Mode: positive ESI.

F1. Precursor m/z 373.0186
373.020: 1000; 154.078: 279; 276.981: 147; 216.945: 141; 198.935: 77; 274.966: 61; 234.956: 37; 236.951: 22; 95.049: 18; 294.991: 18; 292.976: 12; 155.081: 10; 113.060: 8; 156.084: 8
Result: Reads as inorganic or metal-containing ion. Confidence 0.80. RT 310 s.

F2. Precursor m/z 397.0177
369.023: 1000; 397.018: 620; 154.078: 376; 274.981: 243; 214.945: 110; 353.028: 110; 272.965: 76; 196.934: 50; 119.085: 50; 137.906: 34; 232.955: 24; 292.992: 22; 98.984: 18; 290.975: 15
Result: Precursor loses CO to 369.023, CO2 to 353.028. Candidate ion formulas, none certain: C19H14BrN2O3+, score 0.17. RT 311 s.

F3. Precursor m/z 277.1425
143.070: 1000 C7H11O3+ (loss of C9H10O); 173.096: 147 C12H13O+ (loss of C4H8O3); 87.044: 145 C4H7O2+ (loss of C12H14O2); 135.044: 66 C8H7O2+ (loss of C8H14O2); 145.065: 45 C10H9O+ (loss of C6H12O3); 203.106: 45 C13H15O2+ (loss of C3H6O2); 107.049: 31; 131.049: 30; 147.080: 28; 93.070: 24; 121.101: 21; 226.110: 21; 79.054: 21; 107.085: 21
Result: Tentative composition C16H21O4+. Confidence 0.53. RT 312 s.
Candidates for C16H20O4 [M+H]+, with the chance of each: C=C(C)C(=O)OCC(O)COc1ccc2c(c1)C2CC, p=0.08; C=CCc1ccccc1OCC(O)COC(=O)C(=C)C (in silico), p=0.04; none of these, p=0.88

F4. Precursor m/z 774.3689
113.060: 1000 C6H9O2+; 143.070: 384 C7H11O3+; 173.096: 296 C12H13O+; 277.143: 56 C16H21O4+; 135.080: 44 C9H11O+; 191.106: 38; 259.132: 31; 305.153: 31; 187.060: 29; 255.170: 26; 209.117: 21; 317.206: 20; 385.233: 18; 133.065: 18
Result: Tentative composition C40H56NO14+. Confidence 0.65. RT 314 s.

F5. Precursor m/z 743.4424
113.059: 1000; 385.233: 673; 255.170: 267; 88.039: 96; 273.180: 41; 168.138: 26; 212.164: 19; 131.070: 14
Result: By mass alone: 88.039 C3H6NO2+. Candidate ion formulas, none certain: C36H63N4O12+, score 0.12. RT 317 s.

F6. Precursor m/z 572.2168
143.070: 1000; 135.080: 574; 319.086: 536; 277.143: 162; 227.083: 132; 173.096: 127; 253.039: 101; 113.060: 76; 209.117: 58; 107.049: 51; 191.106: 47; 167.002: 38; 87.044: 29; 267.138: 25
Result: By mass alone: 143.070 C7H11O3+, 135.080 C9H11O+, 107.049 C7H7O+. Candidate ion formulas, none certain: C26H40NO9P2+, score 0.10. RT 318 s.

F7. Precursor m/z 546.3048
173.096: 1000 C12H13O+; 159.101: 959 C8H15O3+; 209.117: 926 C12H17O3+; 143.070: 785 C7H11O3+; 135.080: 664 C9H11O+; 227.128: 267 C12H19O4+; 277.143: 140 C16H21O4+; 443.242: 128 C26H35O6+ (loss of C4H9NO2); 113.060: 127 C6H9O2+; 191.106: 107 C12H15O2+; 427.211: 79 C25H31O6+ (loss of C5H13NO2); 293.176: 77 C17H25O4+; 511.268: 55 C30H39O7+ (loss of H2O + NH3); 341.174: 53 C21H25O4+
Result: [M+NH4]+ of C30H40O8; a weak lead is C=C(C)C(=O)OCC(O)COc1ccc(C(C)(C)c2ccc(OCC(O)COC(=O)C(C)(C)C)cc2)cc1 or something close to it. Likely class: Benzene and substituted derivatives. Confidence 0.52. RT 319 s.
Candidates for C30H40O8 [M+NH4]+, with the chance of each: C=C(C)C(=O)OCC(O)COc1ccc(C(C)(C)c2ccc(OCC(O)COC(=O)C(C)(C)C)cc2)cc1, p=0.41; C=C(C)C(=O)OCC(O)COc1ccc(C(C)(C)c2ccc(OCC(O)COC(=O)C(C)CC)cc2)cc1 (in silico), p=0.03; none of these, p=0.56

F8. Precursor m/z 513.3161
155.106: 1000 C9H15O2+; 113.060: 976 C6H9O2+; 385.233: 323 C19H33N2O6+ (loss of C7H12O2); 143.070: 281 C7H11O3+; 255.170: 246 C13H23N2O3+; 173.096: 219 C12H13O+; 135.044: 109 C8H7O2+; 87.044: 91 C4H7O2+; 88.039: 90 C3H6NO2+; 111.080: 49 C7H11O+; 313.292: 36; 99.044: 32; 93.070: 22; 277.143: 20
Result: Tentative composition C26H45N2O8+. Confidence 0.51. RT 319 s.

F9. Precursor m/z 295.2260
277.216: 1000 C18H29O2+ (loss of H2O); 217.024: 495; 151.112: 404 C10H15O+ (loss of C8H16O2); 81.070: 278 C6H9+; 93.070: 265 C7H9+; 107.085: 220 C8H11+ (loss of C10H20O3); 95.085: 203 C7H11+; 133.101: 191 C10H13+ (loss of C8H18O3); 95.049: 174 C6H7O+; 109.101: 173 C8H13+ (loss of C10H18O3); 135.117: 157 C10H15+ (loss of C8H16O3); 105.070: 153 C8H9+ (loss of C10H22O3); 161.132: 149 C12H17+ (loss of C6H14O3); 147.117: 146 C11H15+ (loss of C7H16O3)
Result: A weak lead: FA 18:3;O, C18H30O3, [M+H]+. Confidence 0.54. RT 320 s.

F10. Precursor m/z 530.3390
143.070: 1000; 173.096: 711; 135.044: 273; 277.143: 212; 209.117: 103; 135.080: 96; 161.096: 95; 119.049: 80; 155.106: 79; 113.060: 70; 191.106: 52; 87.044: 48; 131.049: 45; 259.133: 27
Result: By mass alone: 143.070 C7H11O3+. Candidate ion formulas, none certain: C31H49NO4P+, score 0.17. RT 321 s.

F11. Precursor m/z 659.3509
659.351: 1000 C33H52N2NaO10+ precursor; 493.252: 619; 407.215: 522 C19H32N2NaO6+; 113.060: 290 C6H9O2+; 321.178: 193 C15H26N2NaO4+; 573.314: 75; 319.199: 69 C16H28N2NaO3+; 405.236: 48; 339.190: 38; 449.261: 37 C22H38N2NaO6+; 363.226: 31; 443.251: 31 C23H36N2NaO5+; 277.152: 30 C13H22N2NaO3+; 152.068: 28 C6H11NNaO2+
Result: Ion C33H52N2NaO10+, likely [M+Na]+ of C33H52N2O10; structure open. Confidence 0.87. RT 323 s.

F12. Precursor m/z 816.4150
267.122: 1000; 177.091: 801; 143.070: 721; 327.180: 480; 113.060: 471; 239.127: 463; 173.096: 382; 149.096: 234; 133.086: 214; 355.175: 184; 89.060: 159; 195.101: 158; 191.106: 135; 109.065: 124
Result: By mass alone: 149.096 C10H13O+, 143.070 C7H11O3+, 133.086 C6H13O3+, 113.060 C6H9O2+, 109.065 C7H9O+, 89.060 C4H9O2+. Often a marker: 133.086 (polyethylene glycol unit), 89.060 (polyethylene glycol unit); isomers are possible. RT 323 s.

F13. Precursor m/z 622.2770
143.070: 1000 C7H11O3+; 173.096: 139 C12H13O+; 209.072: 113 C12H14ClO+; 369.146: 102 C19H26ClO5+; 277.143: 100 C16H21O4+; 135.080: 90 C9H11O+; 87.044: 42 C4H7O2+; 259.132: 37; 587.240: 35; 351.135: 26; 209.116: 25; 133.064: 19; 191.106: 16; 283.109: 14
Result: Ion C32H45ClNO9+, likely [M+NH4]+ of C32H41ClO9; structure open. Likely class: Benzene and substituted derivatives. Confidence 0.89. RT 324 s.
Candidates for C32H41ClO9 [M+NH4]+, with the chance of each: C=C(C)C(=O)OCC(O)COc1ccc(C(C)(C)c2ccc(OCC(CCl)OCC(O)COC(=O)C(=C)C)cc2)cc1 (in silico), p=0.12; none of these, p=0.88

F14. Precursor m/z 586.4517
89.060: 1000 C4H9O2+; 133.086: 626 C6H13O3+; 113.060: 335 C6H9O2+; 177.112: 189 C8H17O4+; 85.101: 180 C6H13+; 143.070: 110 C7H11O3+; 135.080: 84 C9H11O+; 415.253: 78 C18H39O10+ (loss of C11H25N); 173.096: 71 C12H13O+; 87.044: 66 C4H7O2+; 117.091: 57 C6H13O2+; 569.425: 52 C29H61O10+ (loss of NH3); 155.179: 47 C11H23+; 191.106: 41 C12H15O2+
Result: [M+NH4]+ of C29H60O10; a weak lead is CCCCCCCCCCCOCCOCCOCCOCCOCCOCCOCCOCCOCCO or something close to it. Likely class: Organooxygen compounds. Confidence 0.68. RT 326 s.
Candidates for C29H60O10 [M+NH4]+, with the chance of each: CCCCCCCCCCCOCCOCCOCCOCCOCCOCCOCCOCCOCCO, p=0.68; none of these, p=0.32

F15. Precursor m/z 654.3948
113.059: 1000 C6H9O2+; 385.233: 141 C19H33N2O6+; 255.170: 114 C13H23N2O3+; 249.148: 73 C15H21O3+; 279.158: 69 C16H23O4+; 177.127: 53 C12H17O+; 205.122: 29; 88.039: 21; 239.164: 16; 207.138: 12; 131.070: 12; 221.153: 10
Result: Tentative composition C33H56N3O10+. Likely class: Carboxylic acids and derivatives. Confidence 0.80. RT 326 s.

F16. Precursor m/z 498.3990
89.060: 1000 C4H9O2+; 133.086: 618 C6H13O3+; 85.101: 191 C6H13+; 177.112: 175 C8H17O4+; 327.201: 164 C14H31O8+ (loss of C11H25N); 481.373: 130 C25H53O8+ (loss of NH3); 243.231: 44 C15H31O2+; 287.257: 41; 87.044: 36; 155.179: 36; 117.091: 36; 221.138: 32; 239.149: 32; 283.174: 31
Result: [M+NH4]+ of C25H52O8; a weak lead is CCCCCCCCCCCOCCOCCOCCOCCOCCOCCOCCO or something close to it. Likely class: Organooxygen compounds. Confidence 0.56. RT 326 s.
Candidates for C25H52O8 [M+NH4]+, with the chance of each: CCCCCCCCCCCOCCOCCOCCOCCOCCOCCOCCO, p=0.56; none of these, p=0.44

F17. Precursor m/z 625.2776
143.070: 1000 C7H11O3+; 144.073: 285; 277.143: 131 C16H21O4+; 278.146: 128; 372.147: 92; 173.096: 77 C12H13O+; 135.080: 75 C9H11O+; 211.069: 69; 371.143: 57 C28H19O+; 590.243: 54; 174.099: 45; 113.060: 38; 212.073: 38; 87.044: 32
Result: [2M+H]+ of C19H20O4; probably Benzyl butyl phthalate, CCCCOC(=O)c1ccccc1C(=O)OCc1ccccc1 or a near isomer. Likely class: Benzene and substituted derivatives. This ion alone may not settle the call. Confidence 0.80. RT 327 s.

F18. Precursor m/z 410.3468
89.060: 1000; 133.086: 664; 239.149: 449 C10H23O6+ (loss of C11H25N); 393.321: 269 C21H45O6+ (loss of NH3); 85.101: 167 C6H13+; 177.112: 123; 151.096: 57 C6H15O4+; 195.122: 47 C8H19O5+; 243.231: 40; 342.209: 38; 107.070: 28; 97.101: 26; 99.117: 24; 155.179: 20
Result: [M+NH4]+ of C21H44O6; a weak lead is 2-[2-[2-[2-(2-undecoxyethoxy)ethoxy]ethoxy]ethoxy]ethanol, CCCCCCCCCCCOCCOCCOCCOCCOCCO or something close to it. Likely class: Organooxygen compounds. Confidence 0.66. RT 328 s.
Candidates for C21H44O6 [M+NH4]+, with the chance of each: 2-[2-[2-[2-(2-undecoxyethoxy)ethoxy]ethoxy]ethoxy]ethanol, CCCCCCCCCCCOCCOCCOCCOCCOCCO, p=0.66; CC(C)CCCCCCCCOCCOCCOCCOCCOCCO, p=0.05; none of these, p=0.29

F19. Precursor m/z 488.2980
113.060: 1000 C6H9O2+; 143.070: 655 C7H11O3+; 135.080: 348 C9H11O+; 217.159: 249 C15H21O+; 235.169: 199 C15H23O2+; 277.143: 109 C16H21O4+; 209.117: 40 C12H17O3+; 87.044: 25; 173.096: 22; 385.233: 22; 83.086: 21; 107.049: 19; 255.170: 18; 191.106: 18
Result: Tentative composition C28H42NO6+. A better scan would help confirm this. Confidence 0.71. RT 329 s.

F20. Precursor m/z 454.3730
113.060: 1000 C6H9O2+; 123.117: 351 C9H15+; 114.063: 328; 89.060: 222 C4H9O2+; 124.120: 206; 151.112: 146 C10H15O+; 133.086: 138 C6H13O3+; 81.070: 114 C6H9+; 152.115: 97; 109.101: 93 C8H13+; 283.174: 88 C12H27O7+ (loss of C11H25N); 236.136: 78; 207.138: 55 C13H19O2+; 208.141: 55
Result: [M+NH4]+ of C23H48O7; a weak lead is CCCCCCCCCCCOCCOCCOCCOCCOCCOCCO or something close to it. Likely class: Organooxygen compounds. A better scan would help confirm this. Confidence 0.60. RT 329 s.
Candidates for C23H48O7 [M+NH4]+, with the chance of each: CCCCCCCCCCCOCCOCCOCCOCCOCCOCCO, p=0.60; none of these, p=0.40

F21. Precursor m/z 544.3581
169.122: 1000 C10H17O2+; 113.059: 854 C6H9O2+; 385.233: 412 C19H33N2O6+ (loss of C8H17NO2); 255.170: 213 C13H23N2O3+; 83.086: 174 C6H11+; 87.044: 88 C4H7O2+; 88.039: 82 C3H6NO2+; 107.085: 61 C8H11+; 125.096: 31; 109.101: 16; 131.070: 14; 212.164: 14; 143.070: 13; 99.044: 12
Result: Tentative composition C27H50N3O8+. Confidence 0.53. RT 331 s.

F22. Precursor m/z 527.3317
169.122: 1000 C10H17O2+; 113.059: 985 C6H9O2+; 385.233: 397 C19H33N2O6+ (loss of C8H14O2); 255.170: 240 C13H23N2O3+; 83.086: 200 C6H11+; 88.039: 118 C3H6NO2+; 87.044: 102 C4H7O2+; 107.085: 79 C8H11+; 125.096: 38; 109.101: 19; 212.164: 17; 131.070: 17; 99.044: 15; 97.101: 14
Result: Tentative composition C27H47N2O8+. Confidence 0.61. RT 331 s.

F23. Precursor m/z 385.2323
385.233: 1000 C19H33N2O6+ precursor; 113.060: 936 C6H9O2+; 255.170: 387 C13H23N2O3+ (loss of C6H10O3); 88.039: 375 C3H6NO2+; 212.164: 42 C12H22NO2+ (loss of C7H11NO4); 131.070: 28; 299.195: 12; 323.256: 10
Result: [M+H]+ of C19H32N2O6; a weak lead is C=C(C)C(=O)OCCOC(=O)NC1CC(C)(C)CC(C)(CNC(=O)OC)C1 or something close to it. Likely class: Carboxylic acids and derivatives. Confidence 0.51. RT 331 s.
Candidates for C19H32N2O6 [M+H]+, with the chance of each: C=C(C)C(=O)OCCOC(=O)NC1CC(C)(C)CC(C)(CNC(=O)OC)C1, p=0.41; C=C(C)C(=O)OCCOC(=O)NCC1(C)CC(NC(=O)OC)CC(C)(C)C1 (in silico), p=0.08; none of these, p=0.51

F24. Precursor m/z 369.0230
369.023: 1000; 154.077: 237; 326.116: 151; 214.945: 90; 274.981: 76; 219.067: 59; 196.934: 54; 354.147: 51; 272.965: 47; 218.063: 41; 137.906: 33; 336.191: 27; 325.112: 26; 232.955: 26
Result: Reads as inorganic or metal-containing ion. Confidence 0.80. RT 336 s.

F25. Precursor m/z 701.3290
701.329: 1000 C39H50NaO10+ precursor; 535.230: 509; 113.060: 427 C6H9O2+; 189.088: 104 C10H14NaO2+; 114.063: 78; 386.236: 36; 255.170: 36; 385.233: 33 C22H34NaO4+; 256.173: 19; 143.070: 14; 88.039: 14; 115.064: 10; 325.166: 10; 387.239: 10
Result: Ion C39H50NaO10+, likely [M+Na]+ of C39H50O10; structure open. This ion alone may not settle the call. Confidence 0.74. RT 340 s.

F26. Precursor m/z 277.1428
143.070: 1000 C7H11O3+ (loss of C9H10O); 173.096: 609 C12H13O+ (loss of C4H8O3); 135.044: 388 C8H7O2+ (loss of C8H14O2); 131.049: 80 C9H7O+ (loss of C7H14O3); 87.044: 73 C4H7O2+ (loss of C12H14O2); 107.049: 66 C7H7O+ (loss of C9H14O3); 145.065: 60 C10H9O+ (loss of C6H12O3); 133.065: 37; 203.106: 35; 79.054: 32; 147.080: 31; 277.143: 30 C16H21O4+ precursor; 117.070: 29; 145.101: 27
Result: Tentative composition C16H21O4+. Confidence 0.53. RT 341 s.
Candidates for C16H20O4 [M+H]+, with the chance of each: C=C(C)C(=O)OCC(O)COc1ccc2c(c1)C2CC, p=0.08; C=CCc1ccccc1OCC(O)COC(=O)C(=C)C (in silico), p=0.04; none of these, p=0.88

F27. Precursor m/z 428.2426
173.096: 1000 C12H13O+; 143.070: 801 C7H11O3+; 135.044: 503 C8H7O2+; 277.143: 233 C16H21O4+ (loss of C9H13NO); 135.080: 59 C9H11O+; 175.111: 57 C12H15O+; 131.049: 54 C9H7O+; 133.065: 53 C9H9O+; 107.049: 46 C7H7O+; 87.044: 42 C4H7O2+; 145.065: 33; 259.132: 22; 145.101: 21; 84.081: 18
Result: Tentative composition C25H34NO5+. Confidence 0.84. RT 342 s.

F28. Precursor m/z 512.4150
89.060: 1000 C4H9O2+; 133.086: 600 C6H13O3+; 177.112: 178 C8H17O4+; 85.101: 165 C6H13+; 495.389: 142 C26H55O8+ (loss of NH3); 327.201: 122 C14H31O8+ (loss of C12H27N); 257.247: 68 C16H33O2+; 301.273: 50; 191.107: 49 C12H15O2+; 117.091: 46 C6H13O2+; 87.044: 40 C4H7O2+; 173.096: 38; 97.101: 36; 111.117: 28
Result: [M+NH4]+ of C26H54O8; probably Dodecylheptaglycol, CCCCCCCCCCCCOCCOCCOCCOCCOCCOCCOCCO or a near isomer. Likely class: Organooxygen compounds. Confidence 0.70. RT 345 s.
Candidates for C26H54O8 [M+NH4]+, with the chance of each: Dodecylheptaglycol, CCCCCCCCCCCCOCCOCCOCCOCCOCCOCCOCCO, p=0.70; none of these, p=0.30

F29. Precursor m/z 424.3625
89.060: 1000; 133.086: 571; 239.149: 270 C10H23O6+ (loss of C12H27N); 407.336: 243 C22H47O6+ (loss of NH3); 85.101: 169 C6H13+; 177.112: 118; 257.247: 47; 151.096: 45 C6H15O4+; 195.122: 34; 107.070: 32; 97.101: 28; 111.117: 25; 99.117: 24; 301.273: 19
Result: [M+NH4]+ of C22H46O6; probably Laureth-5, CCCCCCCCCCCCOCCOCCOCCOCCOCCO or a near isomer. Likely class: Organooxygen compounds. Confidence 0.82. RT 347 s.
Candidates for C22H46O6 [M+NH4]+, with the chance of each: Laureth-5, CCCCCCCCCCCCOCCOCCOCCOCCOCCO, p=0.82; none of these, p=0.18

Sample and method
Organism: Homo sapiens
Mass spectrometer: Q Exactive
Study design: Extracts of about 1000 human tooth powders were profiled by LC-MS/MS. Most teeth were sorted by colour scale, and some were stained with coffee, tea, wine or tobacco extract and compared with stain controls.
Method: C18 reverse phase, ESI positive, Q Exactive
Clinical group: no disease reported
Extract: methanol-water (1:1)
Material: tooth powder
Data set: phase2 1000 teeth
Repository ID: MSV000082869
